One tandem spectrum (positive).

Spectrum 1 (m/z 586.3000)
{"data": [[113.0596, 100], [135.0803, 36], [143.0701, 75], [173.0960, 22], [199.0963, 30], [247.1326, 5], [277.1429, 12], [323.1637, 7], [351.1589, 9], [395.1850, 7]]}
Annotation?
Best ion formula, uncertain: C32H44NO9+. RT 323 s.
Peak formulas, by exact mass: 113.0596: C6H9O2+; 135.0803: C9H11O+; 143.0701: C7H11O3+; 173.0960: C12H13O+; 199.0963: C10H15O4+; 247.1326: C15H19O3+; 277.1429: C16H21O4+; 323.1637: C21H23O3+; 351.1589: C22H23O4+; 395.1850: C24H27O5+

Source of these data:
Organism or sample type: Homo sapiens
Instrument: Q Exactive
Method: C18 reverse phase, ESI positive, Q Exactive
Extract: methanol-water (1:1)
Material: tooth powder
Clinical group: no disease reported
Dataset: phase2 1000 teeth
